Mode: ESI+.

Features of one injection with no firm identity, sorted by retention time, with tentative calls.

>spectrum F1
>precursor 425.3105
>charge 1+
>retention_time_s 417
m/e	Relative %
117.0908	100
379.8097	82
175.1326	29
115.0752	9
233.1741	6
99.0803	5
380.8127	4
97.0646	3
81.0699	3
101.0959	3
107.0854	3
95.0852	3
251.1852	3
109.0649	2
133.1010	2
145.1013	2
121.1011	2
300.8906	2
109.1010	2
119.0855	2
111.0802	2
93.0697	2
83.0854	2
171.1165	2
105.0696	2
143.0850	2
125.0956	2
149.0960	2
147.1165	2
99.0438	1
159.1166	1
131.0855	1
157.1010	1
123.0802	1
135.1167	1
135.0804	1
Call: [M+H]+ of C21H44O8; probably PPG (7), CC(O)COC(C)COC(C)COC(C)COC(C)COC(C)COC(C)CO or a near isomer. Likely class: Organooxygen compounds. (p = 0.78).
Peak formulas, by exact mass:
99.0803 = C6H11O+
115.0752 = C6H11O2+
117.0908 = C6H13O2+
175.1326 = C9H19O3+
233.1741 = C12H25O4+
Structure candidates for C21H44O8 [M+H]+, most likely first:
PPG (7), CC(O)COC(C)COC(C)COC(C)COC(C)COC(C)COC(C)CO (40%)
OCCCOCCCOCCCOCCCOCCCOCCCOCCCO (4%)
something else (56%)

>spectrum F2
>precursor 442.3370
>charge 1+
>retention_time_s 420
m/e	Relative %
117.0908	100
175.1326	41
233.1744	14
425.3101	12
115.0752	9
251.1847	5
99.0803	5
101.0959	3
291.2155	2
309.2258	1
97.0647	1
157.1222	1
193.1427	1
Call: Likely PPG (7), CC(O)COC(C)COC(C)COC(C)COC(C)COC(C)COC(C)CO (C21H44O8, [M+NH4]+). Likely class: Organooxygen compounds. (p = 0.76).
Peak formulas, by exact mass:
99.0803 = C6H11O+
115.0752 = C6H11O2+
117.0908 = C6H13O2+
175.1326 = C9H19O3+
233.1744 = C12H25O4+
251.1847 = C12H27O5+
425.3101 = C21H45O8+ (NH3 lost)
Structure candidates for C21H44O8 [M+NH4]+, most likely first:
PPG (7), CC(O)COC(C)COC(C)COC(C)COC(C)COC(C)COC(C)CO (76%)
CC(O)COCC(C)OCC(C)OCC(C)OCC(C)OCC(C)OCC(C)O (4%)
something else (20%)

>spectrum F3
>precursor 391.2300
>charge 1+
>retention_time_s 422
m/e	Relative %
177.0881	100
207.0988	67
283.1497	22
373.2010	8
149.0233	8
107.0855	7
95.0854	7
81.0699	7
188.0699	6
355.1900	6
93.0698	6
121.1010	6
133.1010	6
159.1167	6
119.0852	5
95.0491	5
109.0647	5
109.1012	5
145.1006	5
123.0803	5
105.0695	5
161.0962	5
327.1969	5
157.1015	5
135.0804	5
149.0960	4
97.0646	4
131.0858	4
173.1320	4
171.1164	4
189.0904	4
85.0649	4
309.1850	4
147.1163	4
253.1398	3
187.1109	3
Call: [M+H]+ of C15H30N6O6; best candidate, uncertain: Hexa(methoxymethyl)melamine, COCN(COC)c1nc(N(COC)COC)nc(N(COC)COC)n1. Likely class: Organonitrogen compounds. (p = 0.60).
Peak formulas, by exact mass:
81.0699 = C6H9+
93.0698 = C7H9+
95.0491 = C6H7O+
95.0854 = C7H11+
97.0646 = C6H9O+
105.0695 = C8H9+
107.0855 = C8H11+
109.0647 = C7H9O+
109.1012 = C8H13+
119.0852 = C9H11+
123.0803 = C8H11O+
131.0858 = C10H11+
135.0804 = C9H11O+
149.0233 = C8H5O3+
149.0960 = C10H13O+
161.0962 = C11H13O+
177.0881 = C7H9N6+
188.0699 = C11H10NO2+
207.0988 = C8H11N6O+
Structure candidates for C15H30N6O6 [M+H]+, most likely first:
Hexa(methoxymethyl)melamine, COCN(COC)c1nc(N(COC)COC)nc(N(COC)COC)n1 (60%)
COCN(Cc1nc(N(COC)COC)nc(N(COC)COC)n1)OC (3%)
something else (37%)

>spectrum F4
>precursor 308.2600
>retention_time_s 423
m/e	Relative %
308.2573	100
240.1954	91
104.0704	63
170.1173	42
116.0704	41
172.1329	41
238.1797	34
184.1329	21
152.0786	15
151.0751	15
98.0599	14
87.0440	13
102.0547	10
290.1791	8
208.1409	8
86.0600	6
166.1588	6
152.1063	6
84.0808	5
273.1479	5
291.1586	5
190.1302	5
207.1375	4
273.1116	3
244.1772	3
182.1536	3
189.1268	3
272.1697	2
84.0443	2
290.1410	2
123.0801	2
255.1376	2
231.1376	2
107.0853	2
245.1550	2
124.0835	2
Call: Low-mass fragments fit 172.1329 C9H18NO2+, 170.1173 C9H16NO2+, 166.1588 C11H20N+, 151.0751 C9H11O2+, 116.0704 C5H10NO2+, 104.0704 C4H10NO2+, 102.0547 C4H8NO2+, 98.0599 C5H8NO+, 87.0440 C4H7O2+, 86.0600 C4H8NO+, 84.0808 C5H10N+.

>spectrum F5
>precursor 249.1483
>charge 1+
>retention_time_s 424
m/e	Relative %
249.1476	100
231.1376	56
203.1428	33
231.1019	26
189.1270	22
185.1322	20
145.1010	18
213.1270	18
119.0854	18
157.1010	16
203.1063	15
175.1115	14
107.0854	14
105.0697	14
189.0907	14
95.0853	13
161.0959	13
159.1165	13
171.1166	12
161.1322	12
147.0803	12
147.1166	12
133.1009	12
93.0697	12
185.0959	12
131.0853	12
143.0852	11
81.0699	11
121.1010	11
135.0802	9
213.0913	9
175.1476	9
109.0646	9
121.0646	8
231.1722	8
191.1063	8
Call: Likely formula C15H20O3 ([M+H]+, ion C15H21O3+). Likely class: Prenol lipids. (p = 0.81).
Peak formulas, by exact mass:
81.0699 = C6H9+
93.0697 = C7H9+
95.0853 = C7H11+
105.0697 = C8H9+
107.0854 = C8H11+
109.0646 = C7H9O+
119.0854 = C9H11+
121.0646 = C8H9O+
131.0853 = C10H11+
135.0802 = C9H11O+
143.0852 = C11H11+
147.0803 = C10H11O+
157.1010 = C12H13+ (C3H8O3 lost)
161.0959 = C11H13O+ (C4H8O2 lost)
161.1322 = C12H17+ (C3H4O3 lost)
171.1166 = C13H15+ (C2H6O3 lost)
175.1115 = C12H15O+ (C3H6O2 lost)
175.1476 = C13H19+ (C2H2O3 lost)
185.0959 = C13H13O+ (C2H8O2 lost)
185.1322 = C14H17+ (CH2O2 + H2O lost)
189.0907 = C12H13O2+ (C3H8O lost)
189.1270 = C13H17O+ (C2H4O2 lost)
191.1063 = C12H15O2+ (C3H6O lost)
203.1063 = C13H15O2+ (C2H6O lost)
203.1428 = C14H19O+ (CH2O2 lost)
213.1270 = C15H17O+ (2 H2O lost)
231.1376 = C15H19O2+ (H2O lost)
249.1476 = C15H21O3+ precursor

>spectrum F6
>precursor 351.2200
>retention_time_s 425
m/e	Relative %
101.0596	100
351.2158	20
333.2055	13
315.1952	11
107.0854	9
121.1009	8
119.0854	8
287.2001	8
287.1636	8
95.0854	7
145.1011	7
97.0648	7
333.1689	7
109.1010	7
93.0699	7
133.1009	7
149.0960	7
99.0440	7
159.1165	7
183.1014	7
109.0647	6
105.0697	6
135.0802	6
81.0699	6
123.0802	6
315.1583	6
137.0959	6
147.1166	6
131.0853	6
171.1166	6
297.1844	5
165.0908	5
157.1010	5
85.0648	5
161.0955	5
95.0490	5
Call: Low-mass fragments fit 171.1166 C13H15+, 157.1010 C12H13+, 149.0960 C10H13O+, 137.0959 C9H13O+, 135.0802 C9H11O+, 131.0853 C10H11+, 123.0802 C8H11O+, 119.0854 C9H11+, 109.1010 C8H13+, 109.0647 C7H9O+, 107.0854 C8H11+, 105.0697 C8H9+, 101.0596 C5H9O2+, 99.0440 C5H7O2+, 97.0648 C6H9O+, 95.0854 C7H11+, 93.0699 C7H9+, 85.0648 C5H9O+, 81.0699 C6H9+. Candidate ion formulas, none certain: C17H35O5S+ (76% of fragment height).

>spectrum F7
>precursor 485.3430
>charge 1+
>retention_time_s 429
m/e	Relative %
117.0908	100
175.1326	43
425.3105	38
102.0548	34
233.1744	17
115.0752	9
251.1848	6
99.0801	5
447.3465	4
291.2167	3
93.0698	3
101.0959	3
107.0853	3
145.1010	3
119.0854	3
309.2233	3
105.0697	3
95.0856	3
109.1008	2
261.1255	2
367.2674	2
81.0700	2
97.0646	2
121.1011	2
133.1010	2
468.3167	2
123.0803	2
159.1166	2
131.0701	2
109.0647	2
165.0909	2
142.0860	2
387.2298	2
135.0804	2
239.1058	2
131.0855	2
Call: Ion formula probably C22H49N2O9+. (p = 0.53).
Peak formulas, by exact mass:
99.0801 = C6H11O+
102.0548 = C4H8NO2+
115.0752 = C6H11O2+
117.0908 = C6H13O2+
175.1326 = C9H19O3+
233.1744 = C12H25O4+
251.1848 = C12H27O5+
425.3105 = C21H45O8+ (CH4N2O lost)

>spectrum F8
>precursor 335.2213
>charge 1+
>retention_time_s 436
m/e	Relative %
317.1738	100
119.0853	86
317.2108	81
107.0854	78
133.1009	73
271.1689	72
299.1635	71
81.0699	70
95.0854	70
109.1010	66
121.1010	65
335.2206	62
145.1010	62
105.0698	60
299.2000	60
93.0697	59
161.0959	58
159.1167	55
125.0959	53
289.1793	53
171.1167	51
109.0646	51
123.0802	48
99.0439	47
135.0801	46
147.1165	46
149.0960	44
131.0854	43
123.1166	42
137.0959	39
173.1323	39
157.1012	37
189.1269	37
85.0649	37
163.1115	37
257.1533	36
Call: The ion is C20H31O4+. (p = 1.00).
Peak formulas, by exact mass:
81.0699 = C6H9+
85.0649 = C5H9O+
93.0697 = C7H9+
95.0854 = C7H11+
99.0439 = C5H7O2+
105.0698 = C8H9+
107.0854 = C8H11+
109.0646 = C7H9O+
109.1010 = C8H13+
119.0853 = C9H11+
123.0802 = C8H11O+
123.1166 = C9H15+
125.0959 = C8H13O+
131.0854 = C10H11+
135.0801 = C9H11O+
137.0959 = C9H13O+
149.0960 = C10H13O+
157.1012 = C12H13+
161.0959 = C11H13O+
163.1115 = C11H15O+
171.1167 = C13H15+
173.1323 = C13H17+
189.1269 = C13H17O+
257.1533 = C17H21O2+ (C3H10O2 lost)
271.1689 = C18H23O2+ (C2H8O2 lost)
289.1793 = C18H25O3+ (C2H6O lost)
299.2000 = C20H27O2+ (2 H2O lost)
317.2108 = C20H29O3+ (H2O lost)
335.2206 = C20H31O4+ precursor

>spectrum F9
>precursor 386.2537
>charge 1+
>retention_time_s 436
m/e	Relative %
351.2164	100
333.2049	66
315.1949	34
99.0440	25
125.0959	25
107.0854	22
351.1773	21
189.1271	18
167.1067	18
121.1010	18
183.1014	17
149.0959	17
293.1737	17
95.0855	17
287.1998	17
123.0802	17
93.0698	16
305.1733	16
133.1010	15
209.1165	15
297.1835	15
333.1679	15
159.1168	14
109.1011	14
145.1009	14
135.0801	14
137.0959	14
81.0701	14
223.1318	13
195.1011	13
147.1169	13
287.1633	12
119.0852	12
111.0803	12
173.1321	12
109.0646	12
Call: Ion formula probably C20H36NO6+. (p = 0.85).
Peak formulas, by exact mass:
81.0701 = C6H9+
93.0698 = C7H9+
95.0855 = C7H11+
99.0440 = C5H7O2+
107.0854 = C8H11+
109.0646 = C7H9O+
109.1011 = C8H13+
111.0803 = C7H11O+
119.0852 = C9H11+
123.0802 = C8H11O+
125.0959 = C8H13O+
135.0801 = C9H11O+
137.0959 = C9H13O+
149.0959 = C10H13O+
167.1067 = C10H15O2+
173.1321 = C13H17+
183.1014 = C10H15O3+
189.1271 = C13H17O+
195.1011 = C11H15O3+
209.1165 = C12H17O3+
223.1318 = C13H19O3+
287.1633 = C18H23O3+ (C2H13NO3 lost)
287.1998 = C19H27O2+ (CH9NO4 lost)
293.1737 = C17H25O4+ (C3H11NO2 lost)
297.1835 = C20H25O2+ (H11NO4 lost)
305.1733 = C18H25O4+ (C2H11NO2 lost)
315.1949 = C20H27O3+ (H9NO3 lost)
333.2049 = C20H29O4+ (2 H2O + NH3 lost)
351.2164 = C20H31O5+ (H2O + NH3 lost)

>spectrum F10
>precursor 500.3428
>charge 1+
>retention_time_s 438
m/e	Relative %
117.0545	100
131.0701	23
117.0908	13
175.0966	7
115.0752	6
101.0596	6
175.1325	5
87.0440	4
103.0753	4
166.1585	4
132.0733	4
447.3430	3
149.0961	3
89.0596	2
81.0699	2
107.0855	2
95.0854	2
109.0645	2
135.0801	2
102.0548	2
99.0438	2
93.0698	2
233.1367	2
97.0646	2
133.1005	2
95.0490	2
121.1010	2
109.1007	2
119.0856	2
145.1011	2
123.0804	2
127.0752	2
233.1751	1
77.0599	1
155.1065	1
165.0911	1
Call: Likely formula C23H46O10 ([M+NH4]+, ion C23H50NO10+). (p = 0.88).
Peak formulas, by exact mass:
87.0440 = C4H7O2+
101.0596 = C5H9O2+
115.0752 = C6H11O2+
117.0545 = C5H9O3+
117.0908 = C6H13O2+
131.0701 = C6H11O3+
175.0966 = C8H15O4+
175.1325 = C9H19O3+
Structure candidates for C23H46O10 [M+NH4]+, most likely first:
CC(O)COC(C)COC(C)COC(C)COC(C)COC(C)COC(C)COCC(=O)O (in silico) (12%)
CC(CO)OCC(C)OCC(C)OCC(C)OCC(C)OCC(C)OCC(C)OCC(=O)O (in silico) (4%)
CC(O)COC(C)COC(C)COC(C)COC(C)COC(C)COC(C)COC(=O)CO (in silico) (3%)
something else (81%)

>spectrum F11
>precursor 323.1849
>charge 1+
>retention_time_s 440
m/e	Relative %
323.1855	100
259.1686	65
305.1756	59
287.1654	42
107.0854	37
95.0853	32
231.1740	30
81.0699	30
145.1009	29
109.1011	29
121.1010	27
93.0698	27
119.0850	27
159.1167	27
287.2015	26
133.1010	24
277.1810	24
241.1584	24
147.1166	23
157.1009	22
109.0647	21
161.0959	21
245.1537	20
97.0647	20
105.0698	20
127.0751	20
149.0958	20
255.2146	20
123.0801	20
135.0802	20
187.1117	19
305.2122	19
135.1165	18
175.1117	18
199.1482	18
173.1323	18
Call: Likely formula C18H26O5 ([M+H]+, ion C18H27O5+). (p = 0.88).
Peak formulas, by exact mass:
81.0699 = C6H9+
93.0698 = C7H9+
95.0853 = C7H11+
97.0647 = C6H9O+
105.0698 = C8H9+
107.0854 = C8H11+
109.0647 = C7H9O+
109.1011 = C8H13+
119.0850 = C9H11+
123.0801 = C8H11O+
127.0751 = C7H11O2+
135.0802 = C9H11O+
135.1165 = C10H15+
149.0958 = C10H13O+
157.1009 = C12H13+
161.0959 = C11H13O+
173.1323 = C13H17+
175.1117 = C12H15O+
187.1117 = C13H15O+
199.1482 = C15H19+
231.1740 = C16H23O+ (C2H4O4 lost)
241.1584 = C17H21O+ (CH6O4 lost)
245.1537 = C16H21O2+ (C2H6O3 lost)
259.1686 = C17H23O2+ (CH2O2 + H2O lost)
323.1855 = C18H27O5+ precursor

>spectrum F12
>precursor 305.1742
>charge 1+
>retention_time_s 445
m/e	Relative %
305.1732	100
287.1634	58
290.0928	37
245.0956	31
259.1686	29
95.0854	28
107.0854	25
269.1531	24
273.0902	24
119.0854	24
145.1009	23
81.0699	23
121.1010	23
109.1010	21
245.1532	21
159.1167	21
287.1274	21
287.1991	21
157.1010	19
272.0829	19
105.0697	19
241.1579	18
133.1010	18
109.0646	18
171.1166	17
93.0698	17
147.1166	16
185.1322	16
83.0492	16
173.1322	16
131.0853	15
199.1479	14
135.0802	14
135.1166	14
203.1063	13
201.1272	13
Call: Likely formula C18H24O4 ([M+H]+, ion C18H25O4+). (p = 0.71).
Peak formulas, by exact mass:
81.0699 = C6H9+
83.0492 = C5H7O+
93.0698 = C7H9+
95.0854 = C7H11+
105.0697 = C8H9+
107.0854 = C8H11+
109.0646 = C7H9O+
109.1010 = C8H13+
119.0854 = C9H11+
131.0853 = C10H11+
135.0802 = C9H11O+
135.1166 = C10H15+
157.1010 = C12H13+
171.1166 = C13H15+
173.1322 = C13H17+
185.1322 = C14H17+
199.1479 = C15H19+
201.1272 = C14H17O+
203.1063 = C13H15O2+
241.1579 = C17H21O+ (CH2O2 + H2O lost)
245.1532 = C16H21O2+ (C2H4O2 lost)
259.1686 = C17H23O2+ (CH2O2 lost)
269.1531 = C18H21O2+ (2 H2O lost)
287.1634 = C18H23O3+ (H2O lost)
305.1732 = C18H25O4+ precursor
Structure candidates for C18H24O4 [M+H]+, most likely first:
C=C1CCC(C2CC(=O)OC2=O)C(=O)CCC2C1CC2(C)C (21%)
something else (79%)

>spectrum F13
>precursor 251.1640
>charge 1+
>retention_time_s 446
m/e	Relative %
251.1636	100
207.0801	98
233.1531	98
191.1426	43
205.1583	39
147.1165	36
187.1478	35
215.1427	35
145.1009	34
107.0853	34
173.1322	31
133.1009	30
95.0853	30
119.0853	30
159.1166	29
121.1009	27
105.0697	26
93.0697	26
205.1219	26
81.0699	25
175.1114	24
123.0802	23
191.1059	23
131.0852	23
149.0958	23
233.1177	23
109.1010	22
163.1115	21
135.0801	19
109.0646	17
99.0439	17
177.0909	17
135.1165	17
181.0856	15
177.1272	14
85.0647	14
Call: Likely formula C15H22O3 ([M+H]+, ion C15H23O3+). (p = 0.88).
Peak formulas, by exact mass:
81.0699 = C6H9+
85.0647 = C5H9O+
93.0697 = C7H9+
95.0853 = C7H11+
99.0439 = C5H7O2+
105.0697 = C8H9+
107.0853 = C8H11+
109.0646 = C7H9O+
109.1010 = C8H13+
119.0853 = C9H11+
123.0802 = C8H11O+
131.0852 = C10H11+
135.0801 = C9H11O+
135.1165 = C10H15+
149.0958 = C10H13O+
163.1115 = C11H15O+ (C4H8O2 lost)
173.1322 = C13H17+ (C2H6O3 lost)
175.1114 = C12H15O+ (C3H8O2 lost)
177.0909 = C11H13O2+ (C4H10O lost)
177.1272 = C12H17O+ (C3H6O2 lost)
181.0856 = C10H13O3+ (C5H10 lost)
187.1478 = C14H19+ (CH2O2 + H2O lost)
191.1059 = C12H15O2+ (C3H8O lost)
191.1426 = C13H19O+ (C2H4O2 lost)
205.1219 = C13H17O2+ (C2H6O lost)
205.1583 = C14H21O+ (CH2O2 lost)
215.1427 = C15H19O+ (2 H2O lost)
233.1531 = C15H21O2+ (H2O lost)
251.1636 = C15H23O3+ precursor

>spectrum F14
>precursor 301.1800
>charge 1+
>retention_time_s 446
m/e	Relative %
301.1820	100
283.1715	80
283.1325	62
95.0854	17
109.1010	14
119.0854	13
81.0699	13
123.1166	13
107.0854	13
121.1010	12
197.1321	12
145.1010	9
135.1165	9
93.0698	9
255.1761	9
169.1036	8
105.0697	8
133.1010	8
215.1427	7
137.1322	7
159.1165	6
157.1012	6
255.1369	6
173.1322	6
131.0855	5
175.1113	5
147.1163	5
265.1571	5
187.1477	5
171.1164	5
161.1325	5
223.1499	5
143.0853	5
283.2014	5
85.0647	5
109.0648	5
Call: Low-mass fragments fit 173.1322 C13H17+, 171.1164 C13H15+, 161.1325 C12H17+, 157.1012 C12H13+, 143.0853 C11H11+, 137.1322 C10H17+, 135.1165 C10H15+, 131.0855 C10H11+, 123.1166 C9H15+, 119.0854 C9H11+, 109.1010 C8H13+, 109.0648 C7H9O+, 107.0854 C8H11+, 105.0697 C8H9+, 95.0854 C7H11+, 93.0698 C7H9+, 85.0647 C5H9O+, 81.0699 C6H9+.

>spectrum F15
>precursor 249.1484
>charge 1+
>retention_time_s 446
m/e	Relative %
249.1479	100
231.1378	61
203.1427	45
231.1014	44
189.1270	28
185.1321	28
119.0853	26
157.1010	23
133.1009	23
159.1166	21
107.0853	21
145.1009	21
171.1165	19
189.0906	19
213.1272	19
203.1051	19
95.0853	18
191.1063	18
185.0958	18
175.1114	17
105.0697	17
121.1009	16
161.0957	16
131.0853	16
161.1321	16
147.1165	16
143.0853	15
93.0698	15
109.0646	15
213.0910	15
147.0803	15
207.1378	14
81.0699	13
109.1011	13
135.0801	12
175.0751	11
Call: Likely formula C15H20O3 ([M+H]+, ion C15H21O3+). Likely class: Prenol lipids. (p = 0.81).
Peak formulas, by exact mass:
81.0699 = C6H9+
93.0698 = C7H9+
95.0853 = C7H11+
105.0697 = C8H9+
107.0853 = C8H11+
109.0646 = C7H9O+
109.1011 = C8H13+
119.0853 = C9H11+
131.0853 = C10H11+
135.0801 = C9H11O+
143.0853 = C11H11+
147.0803 = C10H11O+
157.1010 = C12H13+ (C3H8O3 lost)
161.0957 = C11H13O+ (C4H8O2 lost)
161.1321 = C12H17+ (C3H4O3 lost)
171.1165 = C13H15+ (C2H6O3 lost)
175.0751 = C11H11O2+ (C4H10O lost)
175.1114 = C12H15O+ (C3H6O2 lost)
185.0958 = C13H13O+ (C2H8O2 lost)
185.1321 = C14H17+ (CH2O2 + H2O lost)
189.0906 = C12H13O2+ (C3H8O lost)
189.1270 = C13H17O+ (C2H4O2 lost)
191.1063 = C12H15O2+ (C3H6O lost)
203.1427 = C14H19O+ (CH2O2 lost)
207.1378 = C13H19O2+ (C2H2O lost)
213.1272 = C15H17O+ (2 H2O lost)
231.1378 = C15H19O2+ (H2O lost)
249.1479 = C15H21O3+ precursor

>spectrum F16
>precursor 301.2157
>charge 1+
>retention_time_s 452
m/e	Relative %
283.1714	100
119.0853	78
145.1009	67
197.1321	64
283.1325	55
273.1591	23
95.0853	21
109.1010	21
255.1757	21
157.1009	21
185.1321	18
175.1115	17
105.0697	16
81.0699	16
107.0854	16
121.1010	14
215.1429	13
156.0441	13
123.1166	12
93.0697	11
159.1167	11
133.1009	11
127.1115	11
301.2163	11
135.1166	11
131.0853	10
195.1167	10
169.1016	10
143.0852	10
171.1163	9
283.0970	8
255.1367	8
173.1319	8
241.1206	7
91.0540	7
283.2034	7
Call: Ion formula probably C20H29O2+. (p = 0.82).
Peak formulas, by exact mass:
81.0699 = C6H9+
91.0540 = C7H7+
93.0697 = C7H9+
95.0853 = C7H11+
105.0697 = C8H9+
107.0854 = C8H11+
109.1010 = C8H13+
119.0853 = C9H11+
123.1166 = C9H15+
127.1115 = C8H15O+
131.0853 = C10H11+
135.1166 = C10H15+
143.0852 = C11H11+
157.1009 = C12H13+
169.1016 = C13H13+
171.1163 = C13H15+
173.1319 = C13H17+
175.1115 = C12H15O+
185.1321 = C14H17+
197.1321 = C15H17+
215.1429 = C15H19O+ (C5H10O lost)
301.2163 = C20H29O2+ precursor
